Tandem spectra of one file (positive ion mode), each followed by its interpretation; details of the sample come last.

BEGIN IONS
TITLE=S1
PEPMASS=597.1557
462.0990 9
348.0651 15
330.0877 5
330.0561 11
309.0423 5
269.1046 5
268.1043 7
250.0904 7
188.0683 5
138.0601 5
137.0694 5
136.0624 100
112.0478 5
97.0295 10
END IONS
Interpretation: Likely formula C20H25N10O10P ([M+H]+, ion C20H26N10O10P+). A better scan would help confirm this. Estimated probability 0.70. Observed at 2.3 min.
Possible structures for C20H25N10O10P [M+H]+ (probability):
  Nc1ncnc2c1ncn2C1OC(COP(=O)(O)OC2C(CO)OC(n3cnc4c(N)ncnc43)C2O)C(O)C1O: 0.15
  Nc1ncnc2c1ncn2C1OC(COP(=O)(O)OC2C(O)C(CO)OC2n2cnc3c(N)ncnc32)C(O)C1O: 0.13
  Nc1ncnc2c1ncn2C1OC(COP(=O)(O)OCC2OC(n3cnc4c(N)ncnc43)C(O)C2O)C(O)C1O: 0.04
  Nc1ncnc2c1ncn2C1OC(CO)C(OP(=O)(O)OC2C(CO)OC(n3cnc4c(N)ncnc43)C2O)C1O: 0.04
  not listed: 0.64

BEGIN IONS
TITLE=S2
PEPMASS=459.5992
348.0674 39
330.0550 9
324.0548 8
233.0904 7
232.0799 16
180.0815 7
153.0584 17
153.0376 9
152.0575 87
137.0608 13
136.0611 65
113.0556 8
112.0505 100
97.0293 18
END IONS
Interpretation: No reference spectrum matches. No formula scored well. By mass alone: 97.0293 C5H5O2+. Observed at 2.4 min.

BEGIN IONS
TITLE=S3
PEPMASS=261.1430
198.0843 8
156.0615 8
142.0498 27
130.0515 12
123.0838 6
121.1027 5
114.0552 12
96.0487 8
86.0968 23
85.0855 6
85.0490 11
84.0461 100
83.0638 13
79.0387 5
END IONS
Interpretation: Best ion formula, uncertain: C11H21N2O5+. Much of the strong signal is not assigned to this ion. Observed at 2.4 min.

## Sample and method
Organism: Mus musculus
MS platform: maXis 4G
Study design: Mice were gavaged with vehicle or bile acids (glycocholic, taurocholic, a mix of novel phenylalanocholic, leucocholic and tyrosocholic acids, and PLT). Feces, blood and gut and liver tissues were sampled to follow bile acid metabolism and distribution.
Extract: methanol-water (7:3)
Treatment: glycocholic acid gavage
Material: ileum
Title: Bile acids gavage experiment
Keywords: bile acids, mice
